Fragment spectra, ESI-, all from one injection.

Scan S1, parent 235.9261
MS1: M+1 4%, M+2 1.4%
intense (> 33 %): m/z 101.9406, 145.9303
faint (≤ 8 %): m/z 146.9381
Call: Reads as inorganic or metal-containing ion. Estimated probability 0.80. Eluted at 9.5 min. Collision energy 20.

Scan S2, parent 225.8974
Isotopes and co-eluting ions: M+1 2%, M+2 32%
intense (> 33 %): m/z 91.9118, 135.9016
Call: Reads as inorganic or metal-containing ion. This scan alone may not settle the call. Estimated probability 0.78. Eluted at 9.5 min. Collision energy 20.

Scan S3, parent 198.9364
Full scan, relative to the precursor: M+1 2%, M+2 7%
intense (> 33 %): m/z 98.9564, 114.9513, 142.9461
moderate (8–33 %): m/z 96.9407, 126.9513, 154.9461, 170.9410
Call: Reads as inorganic or metal-containing ion. Estimated probability 0.80. Eluted at 9.5 min. Collision energy 20.

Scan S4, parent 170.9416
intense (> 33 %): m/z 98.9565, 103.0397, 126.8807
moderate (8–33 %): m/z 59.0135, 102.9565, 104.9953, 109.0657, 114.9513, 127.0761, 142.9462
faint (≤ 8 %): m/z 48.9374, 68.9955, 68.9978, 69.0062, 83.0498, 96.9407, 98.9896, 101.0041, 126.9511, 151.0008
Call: Reads as inorganic or metal-containing ion. Estimated probability 0.80. The spectrum may be mixed. Eluted at 9.5 min. Collision energy 20.

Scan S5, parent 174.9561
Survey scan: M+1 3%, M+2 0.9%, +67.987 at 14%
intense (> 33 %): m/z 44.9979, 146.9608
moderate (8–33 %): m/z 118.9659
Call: Reads as inorganic or metal-containing ion. Estimated probability 0.80. Eluted at 9.5 min. Collision energy 20.

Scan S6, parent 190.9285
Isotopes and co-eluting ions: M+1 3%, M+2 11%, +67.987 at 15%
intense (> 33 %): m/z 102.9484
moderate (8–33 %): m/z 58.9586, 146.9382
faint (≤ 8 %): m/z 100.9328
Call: Reads as inorganic or metal-containing ion. Estimated probability 0.80. Eluted at 9.5 min. Collision energy 20.

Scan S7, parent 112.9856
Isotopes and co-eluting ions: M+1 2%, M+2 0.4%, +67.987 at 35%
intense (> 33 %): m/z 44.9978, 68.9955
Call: Likely Trifluoroacetic acid, O=C(O)C(F)(F)F (C2HF3O2, [M-H]-). Likely class: Carboxylic acids and derivatives. Estimated probability 0.81. Eluted at 9.5 min. Collision energy 20.
Peak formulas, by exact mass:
68.9955: CF3- (loss of CO2)
Candidates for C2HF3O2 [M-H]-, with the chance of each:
Trifluoroacetic acid, O=C(O)C(F)(F)F, p=0.81
not listed, p=0.19

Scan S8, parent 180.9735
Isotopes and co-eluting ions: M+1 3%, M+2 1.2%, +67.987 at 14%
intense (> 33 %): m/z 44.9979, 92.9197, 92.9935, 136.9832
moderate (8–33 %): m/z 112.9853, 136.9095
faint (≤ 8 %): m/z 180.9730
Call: Reads as inorganic or metal-containing ion. Estimated probability 0.80. Eluted at 9.5 min. Collision energy 20.

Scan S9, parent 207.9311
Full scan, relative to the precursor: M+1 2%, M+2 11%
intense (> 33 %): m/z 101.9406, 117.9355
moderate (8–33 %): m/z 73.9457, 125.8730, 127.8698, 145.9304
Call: Reads as inorganic or metal-containing ion. Estimated probability 0.80. Eluted at 9.6 min. Collision energy 20.

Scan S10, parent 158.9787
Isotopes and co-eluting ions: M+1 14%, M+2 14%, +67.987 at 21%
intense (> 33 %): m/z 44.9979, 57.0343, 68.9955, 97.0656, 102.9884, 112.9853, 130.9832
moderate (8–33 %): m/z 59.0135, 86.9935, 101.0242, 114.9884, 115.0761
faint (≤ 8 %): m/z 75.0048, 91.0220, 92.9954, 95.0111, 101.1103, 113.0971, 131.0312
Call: Likely magnesium adduct ion: MgC4H2NO3Na-. Estimated probability 0.52. Eluted at 9.6 min. Collision energy 20.

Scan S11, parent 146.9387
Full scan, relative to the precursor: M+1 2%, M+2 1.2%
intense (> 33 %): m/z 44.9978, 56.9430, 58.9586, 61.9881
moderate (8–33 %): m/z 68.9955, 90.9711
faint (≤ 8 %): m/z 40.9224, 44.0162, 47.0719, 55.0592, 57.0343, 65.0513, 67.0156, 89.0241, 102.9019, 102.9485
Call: No confident formula. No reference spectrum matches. Eluted at 9.6 min. Collision energy 35.

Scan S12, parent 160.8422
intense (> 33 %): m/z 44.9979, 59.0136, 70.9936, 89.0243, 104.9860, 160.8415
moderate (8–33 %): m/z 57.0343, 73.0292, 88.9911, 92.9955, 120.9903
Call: No confident formula. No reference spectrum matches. Eluted at 9.6 min. Collision energy 35.

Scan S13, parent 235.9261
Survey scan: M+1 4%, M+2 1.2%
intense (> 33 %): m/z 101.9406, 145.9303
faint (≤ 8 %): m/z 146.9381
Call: Reads as inorganic or metal-containing ion. Estimated probability 0.80. Eluted at 9.6 min. Collision energy 20.

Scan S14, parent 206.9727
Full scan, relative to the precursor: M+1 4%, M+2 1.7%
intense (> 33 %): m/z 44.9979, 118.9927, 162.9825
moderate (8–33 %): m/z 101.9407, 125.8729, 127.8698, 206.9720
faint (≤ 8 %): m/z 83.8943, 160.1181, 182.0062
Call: Reads as inorganic or metal-containing ion. Estimated probability 0.80. Eluted at 9.6 min. Collision energy 20.

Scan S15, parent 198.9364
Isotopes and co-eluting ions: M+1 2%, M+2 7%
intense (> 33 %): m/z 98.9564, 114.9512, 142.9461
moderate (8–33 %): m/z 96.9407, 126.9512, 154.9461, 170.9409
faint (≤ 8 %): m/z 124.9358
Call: Reads as inorganic or metal-containing ion. Estimated probability 0.80. Eluted at 9.6 min. Collision energy 20.

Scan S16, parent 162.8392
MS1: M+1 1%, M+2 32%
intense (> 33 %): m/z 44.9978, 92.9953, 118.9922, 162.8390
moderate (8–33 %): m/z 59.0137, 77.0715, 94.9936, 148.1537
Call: No confident formula. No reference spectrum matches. Eluted at 9.6 min. Collision energy 35.

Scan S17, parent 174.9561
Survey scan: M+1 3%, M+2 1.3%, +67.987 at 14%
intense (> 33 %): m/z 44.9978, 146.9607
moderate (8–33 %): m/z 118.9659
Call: Reads as inorganic or metal-containing ion. Estimated probability 0.80. Eluted at 9.6 min. Collision energy 20.

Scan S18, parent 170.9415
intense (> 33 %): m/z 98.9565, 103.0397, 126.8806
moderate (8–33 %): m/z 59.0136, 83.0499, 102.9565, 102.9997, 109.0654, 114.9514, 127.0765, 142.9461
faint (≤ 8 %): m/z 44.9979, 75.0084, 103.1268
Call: Reads as inorganic or metal-containing ion. Estimated probability 0.80. The spectrum may be mixed. Eluted at 9.6 min. Collision energy 20.

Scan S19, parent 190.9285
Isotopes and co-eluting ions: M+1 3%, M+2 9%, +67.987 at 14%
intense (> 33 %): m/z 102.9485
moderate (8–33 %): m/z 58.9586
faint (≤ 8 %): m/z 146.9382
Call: Reads as inorganic or metal-containing ion. Estimated probability 0.80. Eluted at 9.6 min. Collision energy 20.

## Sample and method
Species: Homo sapiens
Instrument: Thermo Orbitrap Fusion Lumos Tribrid
Preparation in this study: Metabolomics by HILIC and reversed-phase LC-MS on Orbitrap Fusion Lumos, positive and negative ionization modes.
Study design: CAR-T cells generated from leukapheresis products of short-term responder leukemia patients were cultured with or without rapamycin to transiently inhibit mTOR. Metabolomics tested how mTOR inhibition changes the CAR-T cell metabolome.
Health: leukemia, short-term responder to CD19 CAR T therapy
Material: CAR-T cells
Treatment: untreated control
Method: reversed-phase negative mode
Data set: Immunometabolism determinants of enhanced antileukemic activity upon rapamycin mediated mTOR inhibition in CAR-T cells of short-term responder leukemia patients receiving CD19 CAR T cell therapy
